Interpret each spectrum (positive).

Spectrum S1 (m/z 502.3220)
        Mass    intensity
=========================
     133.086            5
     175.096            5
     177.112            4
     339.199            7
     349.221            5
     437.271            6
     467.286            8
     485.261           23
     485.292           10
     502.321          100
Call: Precursor loses H2O + NH3 to 467.286. Ion formula probably C22H48NO11+. The call may need more than this one scan. Eluted at 5.0 min.

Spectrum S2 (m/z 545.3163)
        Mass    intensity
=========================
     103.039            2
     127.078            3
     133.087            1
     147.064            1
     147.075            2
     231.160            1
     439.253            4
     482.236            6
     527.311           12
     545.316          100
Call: Low-mass fragments fit 147.075 C5H11N2O3+, 133.087 C6H13O3+, 103.039 C4H7O3+. No confident formula. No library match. Eluted at 5.0 min.

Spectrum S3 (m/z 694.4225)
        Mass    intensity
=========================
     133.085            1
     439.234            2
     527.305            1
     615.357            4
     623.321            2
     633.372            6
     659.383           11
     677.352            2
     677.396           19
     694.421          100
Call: Precursor loses NH3 to 677.396, H2O + NH3 to 659.383. Formula candidates: C43H56N3O5+ (82% of fragment height). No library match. Eluted at 5.1 min.

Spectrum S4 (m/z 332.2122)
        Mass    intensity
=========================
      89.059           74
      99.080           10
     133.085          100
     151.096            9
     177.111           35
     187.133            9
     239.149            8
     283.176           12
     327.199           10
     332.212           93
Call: Low-mass fragments fit 89.059 C4H9O2+. Possible markers: 89.059 (polyethylene glycol unit). No confident formula. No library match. Eluted at 5.1 min.

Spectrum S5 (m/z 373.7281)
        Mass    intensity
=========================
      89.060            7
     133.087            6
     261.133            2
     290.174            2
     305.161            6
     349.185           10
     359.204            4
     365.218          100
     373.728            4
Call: Low-mass fragments fit 133.087 C6H13O3+, 89.060 C4H9O2+. No confident formula. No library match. Eluted at 5.2 min.

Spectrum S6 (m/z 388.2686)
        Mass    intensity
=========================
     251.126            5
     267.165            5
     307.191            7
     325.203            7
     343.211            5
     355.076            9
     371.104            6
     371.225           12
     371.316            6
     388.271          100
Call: Precursor loses C2H7N to 343.211. No confident formula. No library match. Eluted at 5.2 min.

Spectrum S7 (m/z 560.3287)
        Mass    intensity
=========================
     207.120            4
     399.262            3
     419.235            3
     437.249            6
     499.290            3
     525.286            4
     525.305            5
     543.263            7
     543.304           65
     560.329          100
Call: Precursor loses NH3 to 543.304. Formula candidates: C28H47N3NaO7+ (75% of fragment height). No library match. Eluted at 5.2 min.

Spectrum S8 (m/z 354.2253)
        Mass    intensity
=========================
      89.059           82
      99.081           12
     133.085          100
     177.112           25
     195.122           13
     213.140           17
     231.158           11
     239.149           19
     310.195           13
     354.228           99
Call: Low-mass fragments fit 89.059 C4H9O2+. Possible markers: 89.059 (polyethylene glycol unit). No confident formula. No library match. Eluted at 5.2 min.

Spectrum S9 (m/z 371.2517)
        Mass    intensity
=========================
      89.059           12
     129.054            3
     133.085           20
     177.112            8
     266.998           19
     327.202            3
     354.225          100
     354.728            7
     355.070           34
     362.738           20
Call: Precursor loses NH3 to 354.225. Low-mass fragments fit 89.059 C4H9O2+. No confident formula. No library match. Eluted at 5.2 min.

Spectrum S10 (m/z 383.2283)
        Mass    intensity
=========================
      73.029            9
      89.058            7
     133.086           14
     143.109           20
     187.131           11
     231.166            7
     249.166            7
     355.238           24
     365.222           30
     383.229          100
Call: Low-mass fragments fit 133.086 C6H13O3+, 73.029 C3H5O2+. Possible markers: 133.086 (polyethylene glycol unit). No confident formula. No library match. Eluted at 5.2 min.

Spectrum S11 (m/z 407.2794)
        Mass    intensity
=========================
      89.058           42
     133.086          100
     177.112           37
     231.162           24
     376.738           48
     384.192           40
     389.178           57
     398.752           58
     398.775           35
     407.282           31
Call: Ion formula probably C24H39O5+. Eluted at 5.2 min.

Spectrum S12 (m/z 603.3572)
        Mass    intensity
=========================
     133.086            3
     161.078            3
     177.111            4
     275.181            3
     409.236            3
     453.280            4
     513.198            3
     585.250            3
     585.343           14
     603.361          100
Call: Formula candidates: C30H52N4NaO5S+ (85% of fragment height). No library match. Eluted at 5.2 min.

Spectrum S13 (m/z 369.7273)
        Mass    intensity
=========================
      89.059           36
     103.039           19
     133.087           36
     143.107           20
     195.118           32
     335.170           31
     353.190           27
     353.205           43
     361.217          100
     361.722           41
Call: Low-mass fragments fit 143.107 C8H15O2+, 103.039 C4H7O3+, 89.059 C4H9O2+. Possible markers: 89.059 (polyethylene glycol unit). No confident formula. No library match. Eluted at 5.2 min.

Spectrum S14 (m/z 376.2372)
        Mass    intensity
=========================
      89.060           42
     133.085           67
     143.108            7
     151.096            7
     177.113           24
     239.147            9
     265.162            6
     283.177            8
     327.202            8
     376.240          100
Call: Low-mass fragments fit 89.060 C4H9O2+. Possible markers: 89.060 (polyethylene glycol unit). No confident formula. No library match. Eluted at 5.2 min.

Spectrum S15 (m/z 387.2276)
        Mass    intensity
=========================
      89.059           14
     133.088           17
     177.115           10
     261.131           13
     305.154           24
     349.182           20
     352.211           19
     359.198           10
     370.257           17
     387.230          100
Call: Precursor loses C2H4 to 359.198. Low-mass fragments fit 89.059 C4H9O2+. Possible markers: 89.059 (polyethylene glycol unit). No confident formula. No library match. Eluted at 5.2 min.

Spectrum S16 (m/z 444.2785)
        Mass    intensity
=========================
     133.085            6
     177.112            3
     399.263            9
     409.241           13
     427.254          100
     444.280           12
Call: Precursor loses NH3 to 427.254, H2O + NH3 to 409.241. Formula candidates: C19H42NO10+ (87% of fragment height). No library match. Eluted at 5.2 min.

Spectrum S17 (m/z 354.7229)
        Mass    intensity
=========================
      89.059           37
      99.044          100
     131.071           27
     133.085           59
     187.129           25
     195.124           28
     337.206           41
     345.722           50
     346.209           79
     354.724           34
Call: Low-mass fragments fit 89.059 C4H9O2+. Possible markers: 89.059 (polyethylene glycol unit). No confident formula. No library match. Eluted at 5.3 min.

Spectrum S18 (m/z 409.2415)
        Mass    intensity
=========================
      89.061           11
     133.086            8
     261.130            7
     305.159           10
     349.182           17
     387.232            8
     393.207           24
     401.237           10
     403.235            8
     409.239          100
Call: No confident formula. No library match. Eluted at 5.3 min.

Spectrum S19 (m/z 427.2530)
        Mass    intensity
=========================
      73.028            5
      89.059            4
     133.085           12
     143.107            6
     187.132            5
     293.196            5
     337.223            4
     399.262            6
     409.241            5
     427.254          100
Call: Precursor loses H2O to 409.241. Low-mass fragments fit 89.059 C4H9O2+, 73.028 C3H5O2+. Possible markers: 89.059 (polyethylene glycol unit). No confident formula. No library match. Eluted at 5.3 min.

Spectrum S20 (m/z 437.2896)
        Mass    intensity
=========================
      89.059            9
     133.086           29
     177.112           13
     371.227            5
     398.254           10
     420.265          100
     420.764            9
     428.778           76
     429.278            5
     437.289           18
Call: Precursor loses NH3 to 420.265. Low-mass fragments fit 89.059 C4H9O2+. No confident formula. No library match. Eluted at 5.3 min.

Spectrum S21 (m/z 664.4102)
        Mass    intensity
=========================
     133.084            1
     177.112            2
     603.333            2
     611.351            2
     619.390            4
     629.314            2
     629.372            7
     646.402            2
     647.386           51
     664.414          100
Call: Precursor loses NH3 to 647.386, H2O + NH3 to 629.372. Formula candidates: C42H54N3O4+ (91% of fragment height). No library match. Eluted at 5.3 min.

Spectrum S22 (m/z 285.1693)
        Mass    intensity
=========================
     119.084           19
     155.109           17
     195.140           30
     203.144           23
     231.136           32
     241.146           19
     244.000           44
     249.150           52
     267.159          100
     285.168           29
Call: Precursor loses H2O to 267.159, 3 H2O to 231.136. [M+H]+ of C15H24O5; best candidate, uncertain: Dihydroartemisinin, CC1CCC2C(C)C(O)OC3OC4(C)CCC1C32OO4. Eluted at 5.3 min.

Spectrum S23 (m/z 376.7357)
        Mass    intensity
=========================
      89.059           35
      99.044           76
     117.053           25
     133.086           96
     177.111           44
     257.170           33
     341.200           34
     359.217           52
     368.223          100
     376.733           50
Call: Low-mass fragments fit 89.059 C4H9O2+. Possible markers: 89.059 (polyethylene glycol unit). No confident formula. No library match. Eluted at 5.3 min.

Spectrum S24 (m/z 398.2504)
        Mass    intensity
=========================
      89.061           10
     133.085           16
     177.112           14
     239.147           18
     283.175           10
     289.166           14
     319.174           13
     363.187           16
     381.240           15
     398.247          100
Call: Low-mass fragments fit 89.061 C4H9O2+. Possible markers: 89.061 (polyethylene glycol unit). No confident formula. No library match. Eluted at 5.3 min.

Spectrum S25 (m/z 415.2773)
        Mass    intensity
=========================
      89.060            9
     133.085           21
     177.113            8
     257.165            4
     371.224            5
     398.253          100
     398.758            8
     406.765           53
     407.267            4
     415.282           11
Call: Precursor loses NH3 to 398.253. Low-mass fragments fit 89.060 C4H9O2+. No confident formula. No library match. Eluted at 5.3 min.

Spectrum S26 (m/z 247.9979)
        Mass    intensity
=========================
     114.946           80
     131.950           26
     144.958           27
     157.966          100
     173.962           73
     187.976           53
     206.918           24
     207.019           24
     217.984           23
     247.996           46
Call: Reads as inorganic or metal-containing ion. Eluted at 5.3 min.

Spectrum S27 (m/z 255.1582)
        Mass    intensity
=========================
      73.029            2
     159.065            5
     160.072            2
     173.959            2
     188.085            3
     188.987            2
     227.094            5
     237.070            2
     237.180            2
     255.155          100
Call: Low-mass fragments fit 73.029 C3H5O2+. No confident formula. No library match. Eluted at 5.3 min.

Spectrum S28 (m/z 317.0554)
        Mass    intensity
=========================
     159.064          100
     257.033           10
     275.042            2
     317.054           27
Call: Precursor loses C2H4O2 to 257.033. Formula candidates: C10H13N4O6S+ (93% of fragment height). The first would be C10H12N4O6S as [M+H]+. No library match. Eluted at 5.4 min.

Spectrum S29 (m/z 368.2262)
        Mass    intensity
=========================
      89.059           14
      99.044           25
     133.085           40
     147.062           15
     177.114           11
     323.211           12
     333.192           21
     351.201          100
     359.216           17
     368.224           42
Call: Precursor loses NH3 to 351.201. Low-mass fragments fit 89.059 C4H9O2+. Formula candidates: C16H34NO8+ (63% of fragment height). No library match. Eluted at 5.4 min.

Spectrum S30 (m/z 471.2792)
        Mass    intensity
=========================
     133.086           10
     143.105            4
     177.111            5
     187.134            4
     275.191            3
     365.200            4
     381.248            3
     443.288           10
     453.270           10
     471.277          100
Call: Precursor loses H2O to 453.270. Low-mass fragments fit 133.086 C6H13O3+. Possible markers: 133.086 (polyethylene glycol unit). No confident formula. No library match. Eluted at 5.4 min.

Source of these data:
Species: Escherichia coli
Mass spectrometer: TripleTOF 6600
Time: 24 h (stationary phase)
Strain: W3110
Dataset: Multi-omics of E coli W3110 microbeMASST submission
